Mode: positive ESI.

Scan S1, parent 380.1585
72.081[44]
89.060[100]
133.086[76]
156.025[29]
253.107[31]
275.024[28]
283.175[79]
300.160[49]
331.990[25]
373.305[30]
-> The ion is C12H30NO10S+. A better scan would help confirm this. Observed at 9.7 min.
Peaks: m/z 283.175 C12H27O7+ (loss of H3NO3S); m/z 156.025 C7H8O2S+•; m/z 133.086 C6H13O3+; m/z 89.060 C4H9O2+

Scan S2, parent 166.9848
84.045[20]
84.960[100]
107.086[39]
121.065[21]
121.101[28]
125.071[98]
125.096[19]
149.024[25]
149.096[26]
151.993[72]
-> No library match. No formula scored well. Observed at 9.7 min.

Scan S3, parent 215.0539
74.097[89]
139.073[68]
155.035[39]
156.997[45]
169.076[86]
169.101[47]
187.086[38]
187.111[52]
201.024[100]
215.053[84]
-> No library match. No formula scored well. Observed at 9.7 min.

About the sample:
Acquired on: Q Exactive HF
Study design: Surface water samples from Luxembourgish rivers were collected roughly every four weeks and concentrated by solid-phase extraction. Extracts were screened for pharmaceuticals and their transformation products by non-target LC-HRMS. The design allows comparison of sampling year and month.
Setting: river, Luxembourg monitoring
Method: LC-HRMS Q Exactive HF, positive mode
Material: river surface water
Extract: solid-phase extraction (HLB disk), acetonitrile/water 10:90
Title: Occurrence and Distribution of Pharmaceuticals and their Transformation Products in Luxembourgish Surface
